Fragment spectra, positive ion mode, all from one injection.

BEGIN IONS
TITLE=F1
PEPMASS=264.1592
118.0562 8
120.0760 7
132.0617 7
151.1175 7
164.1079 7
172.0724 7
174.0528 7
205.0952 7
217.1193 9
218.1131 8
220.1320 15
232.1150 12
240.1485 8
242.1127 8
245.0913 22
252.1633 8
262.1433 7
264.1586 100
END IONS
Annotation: Ion formula probably C15H22NO3+. Retention time: 125 s.

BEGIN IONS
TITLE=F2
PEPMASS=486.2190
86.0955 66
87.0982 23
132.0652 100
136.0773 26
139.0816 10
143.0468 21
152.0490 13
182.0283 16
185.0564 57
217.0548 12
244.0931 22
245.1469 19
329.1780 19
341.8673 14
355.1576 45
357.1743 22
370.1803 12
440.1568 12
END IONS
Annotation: Mass differences fit C5H7NO3 to 357.1743. Fragments with one fitting formula: 132.0652 C5H10NO3+, 86.0955 C5H12N+. Commonly read as 86.0955 (leucine or isoleucine immonium), though other structures fit. Formula: undetermined. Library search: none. Retention time: 123 s.

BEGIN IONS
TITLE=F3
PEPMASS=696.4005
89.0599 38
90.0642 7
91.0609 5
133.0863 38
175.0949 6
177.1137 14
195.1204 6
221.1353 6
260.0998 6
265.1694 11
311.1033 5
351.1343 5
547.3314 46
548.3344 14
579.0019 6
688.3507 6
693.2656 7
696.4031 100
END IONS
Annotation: Fragments with one fitting formula: 133.0863 C6H13O3+, 89.0599 C4H9O2+. Commonly read as 133.0863 (polyethylene glycol unit), 89.0599 (polyethylene glycol unit), though other structures fit. Formula: undetermined. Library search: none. Retention time: 170 s.

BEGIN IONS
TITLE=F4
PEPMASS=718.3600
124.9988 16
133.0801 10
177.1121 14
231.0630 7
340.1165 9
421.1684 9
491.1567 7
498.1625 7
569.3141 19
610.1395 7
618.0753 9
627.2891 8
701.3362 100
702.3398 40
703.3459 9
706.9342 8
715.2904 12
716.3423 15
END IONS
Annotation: Ion formula probably C42H48N5O6+. Estimated probability 0.59. Retention time: 153 s.
Assigned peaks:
701.3362 = C42H45N4O6+ (NH3 lost)
498.1625 = C28H24N3O6+
491.1567 = C30H23N2O5+
421.1684 = C31H21N2+
124.9988 = C4HN2O3+

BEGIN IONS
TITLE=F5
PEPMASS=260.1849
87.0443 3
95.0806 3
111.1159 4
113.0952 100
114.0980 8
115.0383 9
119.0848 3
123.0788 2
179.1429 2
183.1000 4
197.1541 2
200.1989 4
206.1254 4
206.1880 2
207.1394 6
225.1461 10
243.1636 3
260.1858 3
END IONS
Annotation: Ion formula probably C13H26NO4+. Estimated probability 0.71. Retention time: 203 s.
Assigned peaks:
260.1858 = C13H26NO4+ precursor
183.1000 = C10H15O3+ (C3H11NO lost)
115.0383 = C5H7O3+ (C8H19NO lost)
113.0952 = C7H13O+ (C6H13NO3 lost)
111.1159 = C8H15+ (C5H11NO4 lost)

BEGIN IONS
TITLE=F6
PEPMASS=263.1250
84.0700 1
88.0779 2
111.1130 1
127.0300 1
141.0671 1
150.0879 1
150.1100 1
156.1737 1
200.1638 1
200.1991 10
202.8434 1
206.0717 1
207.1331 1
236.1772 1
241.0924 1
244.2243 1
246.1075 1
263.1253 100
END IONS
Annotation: Ion formula C13H20NaO4+; adduct and structure open. This ion alone may not settle the call. Retention time: 204 s.

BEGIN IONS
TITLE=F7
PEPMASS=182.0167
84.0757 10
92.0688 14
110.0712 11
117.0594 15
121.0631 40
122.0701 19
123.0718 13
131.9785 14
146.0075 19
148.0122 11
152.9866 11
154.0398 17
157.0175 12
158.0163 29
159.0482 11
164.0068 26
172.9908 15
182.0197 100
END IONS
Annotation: Mass differences fit H2O to 164.0068. Formula: undetermined. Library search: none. Retention time: 123 s.

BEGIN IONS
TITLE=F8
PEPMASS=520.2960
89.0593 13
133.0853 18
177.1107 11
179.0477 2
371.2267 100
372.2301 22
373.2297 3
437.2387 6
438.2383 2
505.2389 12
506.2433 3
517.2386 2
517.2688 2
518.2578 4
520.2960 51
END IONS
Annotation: Fragments with one fitting formula: 89.0593 C4H9O2+. Tentative formulas, best first: C25H48NO6P2+, score 0.11. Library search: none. Retention time: 147 s.

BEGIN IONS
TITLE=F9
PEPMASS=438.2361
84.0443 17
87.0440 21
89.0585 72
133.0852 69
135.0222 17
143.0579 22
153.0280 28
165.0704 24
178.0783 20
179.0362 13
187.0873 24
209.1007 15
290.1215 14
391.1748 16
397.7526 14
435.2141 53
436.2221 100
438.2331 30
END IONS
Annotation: Fragments with one fitting formula: 89.0585 C4H9O2+, 87.0440 C4H7O2+, 84.0443 C4H6NO+. Commonly read as 89.0585 (polyethylene glycol unit), 84.0443 (glutamate or glutamine fragment), though other structures fit. Formula: undetermined. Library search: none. Retention time: 173 s.

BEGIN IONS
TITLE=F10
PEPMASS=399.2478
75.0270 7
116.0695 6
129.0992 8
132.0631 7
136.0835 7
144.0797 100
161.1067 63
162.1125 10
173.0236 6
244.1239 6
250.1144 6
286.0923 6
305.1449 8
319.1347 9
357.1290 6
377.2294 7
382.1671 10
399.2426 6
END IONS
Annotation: Fragments with one fitting formula: 161.1067 C10H13N2+, 144.0797 C10H10N+, 116.0695 C5H10NO2+. Tentative formulas, best first: C19H32N6NaO2+, score 0.35. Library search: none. Retention time: 110 s.

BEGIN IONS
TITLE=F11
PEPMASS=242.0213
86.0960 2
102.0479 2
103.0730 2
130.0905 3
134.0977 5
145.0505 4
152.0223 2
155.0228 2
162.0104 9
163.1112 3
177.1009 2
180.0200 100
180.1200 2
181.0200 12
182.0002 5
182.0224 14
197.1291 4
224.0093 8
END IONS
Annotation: Tentative formulas, best first: C10H9ClNO4+, score 0.11. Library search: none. Retention time: 122 s.

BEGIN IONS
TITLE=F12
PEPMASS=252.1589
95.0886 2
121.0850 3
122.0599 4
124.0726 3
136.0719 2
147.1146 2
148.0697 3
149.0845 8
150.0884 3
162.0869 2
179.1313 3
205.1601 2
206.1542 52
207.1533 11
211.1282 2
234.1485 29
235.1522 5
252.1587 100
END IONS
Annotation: Mass differences fit H2O to 234.1485, CH2O2 to 206.1542. Tentative formulas, best first: C14H22NO3+, score 0.97. Top candidate: [M+H]+ of C14H21NO3. Under C14H22NO3+: assigned ions: 234.1485 C14H20NO2+, 206.1542 C13H20NO+, 122.0599 C7H8NO+, 121.0850 C5H13O3+. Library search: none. Retention time: 179 s.

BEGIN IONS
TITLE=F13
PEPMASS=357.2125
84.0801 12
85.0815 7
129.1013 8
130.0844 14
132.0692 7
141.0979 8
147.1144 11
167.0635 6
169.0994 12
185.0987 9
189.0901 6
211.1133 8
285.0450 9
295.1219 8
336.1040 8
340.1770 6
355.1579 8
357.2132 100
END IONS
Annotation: Ion formula probably C16H29N4O5+. The call may need more than this one scan. Retention time: 68 s.

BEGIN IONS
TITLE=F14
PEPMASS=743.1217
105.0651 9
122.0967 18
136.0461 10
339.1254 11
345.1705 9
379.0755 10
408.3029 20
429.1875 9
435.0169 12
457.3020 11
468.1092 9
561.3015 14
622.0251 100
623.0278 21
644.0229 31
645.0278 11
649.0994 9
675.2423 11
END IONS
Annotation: Fragments with one fitting formula: 122.0967 C8H12N+, 105.0651 C3H9N2O2+. Formula: undetermined. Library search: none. Retention time: 67 s.

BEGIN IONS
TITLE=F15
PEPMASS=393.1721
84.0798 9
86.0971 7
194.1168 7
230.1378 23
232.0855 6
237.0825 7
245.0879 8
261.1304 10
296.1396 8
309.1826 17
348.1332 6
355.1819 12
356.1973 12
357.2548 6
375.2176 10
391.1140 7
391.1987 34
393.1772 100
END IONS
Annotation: Mass differences fit C5H8O4 to 261.1304. Fragments with one fitting formula: 86.0971 C5H12N+, 84.0798 C5H10N+. Commonly read as 86.0971 (leucine or isoleucine immonium), 84.0798 (lysine or pipecolate immonium), though other structures fit. Formula: undetermined. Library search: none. Retention time: 117 s.

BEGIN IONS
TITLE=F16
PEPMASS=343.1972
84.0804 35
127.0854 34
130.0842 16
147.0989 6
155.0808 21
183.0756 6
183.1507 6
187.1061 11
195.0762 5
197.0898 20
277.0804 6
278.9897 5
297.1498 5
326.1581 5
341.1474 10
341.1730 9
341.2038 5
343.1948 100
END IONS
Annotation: Fragments with one fitting formula: 84.0804 C5H10N+. Commonly read as 84.0804 (lysine or pipecolate immonium), though other structures fit. Formula: undetermined. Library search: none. Retention time: 31 s.

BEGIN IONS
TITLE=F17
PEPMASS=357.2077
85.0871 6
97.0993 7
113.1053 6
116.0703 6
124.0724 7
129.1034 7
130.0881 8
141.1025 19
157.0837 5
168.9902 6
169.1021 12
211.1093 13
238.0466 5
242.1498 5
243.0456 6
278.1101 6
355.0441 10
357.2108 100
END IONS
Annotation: Fragments with one fitting formula: 141.1025 C7H13N2O+, 116.0703 C5H10NO2+. Formula: undetermined. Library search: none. Retention time: 67 s.

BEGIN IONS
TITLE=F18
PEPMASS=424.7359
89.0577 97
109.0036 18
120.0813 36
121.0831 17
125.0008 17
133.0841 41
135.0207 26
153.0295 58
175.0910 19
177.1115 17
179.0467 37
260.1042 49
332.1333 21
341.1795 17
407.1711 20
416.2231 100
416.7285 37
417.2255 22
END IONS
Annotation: Fragments with one fitting formula: 120.0813 C8H10N+. Commonly read as 120.0813 (phenylalanine immonium), though other structures fit. Formula: undetermined. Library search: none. Retention time: 170 s.

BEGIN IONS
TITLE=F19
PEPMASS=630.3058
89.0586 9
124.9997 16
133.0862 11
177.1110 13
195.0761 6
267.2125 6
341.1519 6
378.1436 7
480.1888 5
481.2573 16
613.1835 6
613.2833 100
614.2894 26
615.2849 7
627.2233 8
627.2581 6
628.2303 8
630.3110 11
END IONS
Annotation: Fragments with one fitting formula: 133.0862 C6H13O3+, 89.0586 C4H9O2+. Formula: undetermined. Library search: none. Retention time: 143 s.

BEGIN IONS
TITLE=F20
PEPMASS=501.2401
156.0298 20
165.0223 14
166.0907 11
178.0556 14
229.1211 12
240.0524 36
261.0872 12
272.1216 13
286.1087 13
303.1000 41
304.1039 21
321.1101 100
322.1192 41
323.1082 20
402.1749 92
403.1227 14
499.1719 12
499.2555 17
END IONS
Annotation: Fragments with one fitting formula: 156.0298 C6H6NO4+. Formula: undetermined. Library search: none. Retention time: 40 s.

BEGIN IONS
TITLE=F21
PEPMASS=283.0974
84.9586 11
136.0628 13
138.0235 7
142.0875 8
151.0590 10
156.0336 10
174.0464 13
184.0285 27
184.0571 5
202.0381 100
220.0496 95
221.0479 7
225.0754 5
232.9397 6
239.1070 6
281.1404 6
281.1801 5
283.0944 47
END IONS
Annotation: Reads as calcium adduct ion (CaC11H19N2O4+). This scan alone may not settle the call. Estimated probability 0.68. Retention time: 41 s.

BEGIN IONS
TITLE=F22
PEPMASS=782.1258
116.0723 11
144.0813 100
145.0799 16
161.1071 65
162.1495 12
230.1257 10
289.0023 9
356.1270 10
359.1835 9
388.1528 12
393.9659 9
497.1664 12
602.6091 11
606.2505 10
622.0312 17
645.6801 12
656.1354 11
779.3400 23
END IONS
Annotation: Fragments with one fitting formula: 162.1495 C8H20NO2+, 161.1071 C10H13N2+, 144.0813 C10H10N+. Formula: undetermined. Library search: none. Retention time: 114 s.

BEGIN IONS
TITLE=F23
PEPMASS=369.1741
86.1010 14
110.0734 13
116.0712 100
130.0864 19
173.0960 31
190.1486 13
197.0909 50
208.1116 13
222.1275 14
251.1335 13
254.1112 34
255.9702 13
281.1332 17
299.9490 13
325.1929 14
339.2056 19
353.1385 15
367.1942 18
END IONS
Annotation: Fragments with one fitting formula: 130.0864 C6H12NO2+, 116.0712 C5H10NO2+. Formula: undetermined. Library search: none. Retention time: 122 s.

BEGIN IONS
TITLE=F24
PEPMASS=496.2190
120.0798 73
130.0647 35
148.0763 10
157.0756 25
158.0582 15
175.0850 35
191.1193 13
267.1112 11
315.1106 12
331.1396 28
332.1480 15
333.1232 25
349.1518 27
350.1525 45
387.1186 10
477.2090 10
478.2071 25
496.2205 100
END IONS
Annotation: Mass differences fit H2O to 478.2071. Fragments with one fitting formula: 157.0756 C10H9N2+, 130.0647 C9H8N+, 120.0798 C8H10N+. Commonly read as 130.0647 (indole methylene), 120.0798 (phenylalanine immonium), though other structures fit. Tentative formulas, best first: C25H30N5O6+, score 0.19. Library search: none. Retention time: 147 s.

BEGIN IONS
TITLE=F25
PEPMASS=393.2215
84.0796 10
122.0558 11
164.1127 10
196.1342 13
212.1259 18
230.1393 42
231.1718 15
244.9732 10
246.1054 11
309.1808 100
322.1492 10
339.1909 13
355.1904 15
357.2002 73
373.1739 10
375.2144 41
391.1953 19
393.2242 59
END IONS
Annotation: Mass differences fit 2 H2O to 357.2002, 3 H2O to 339.1909. Fragments with one fitting formula: 84.0796 C5H10N+. Formula: undetermined. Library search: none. Retention time: 112 s.

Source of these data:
Species: Homo sapiens
Mass spectrometer: maXis
Preparation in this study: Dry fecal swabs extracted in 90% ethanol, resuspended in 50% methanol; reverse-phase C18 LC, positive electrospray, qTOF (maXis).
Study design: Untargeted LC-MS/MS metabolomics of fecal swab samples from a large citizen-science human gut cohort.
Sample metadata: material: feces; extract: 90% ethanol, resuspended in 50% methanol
Title: AmericanGut3K dataset
Keywords: Fecal
Accession: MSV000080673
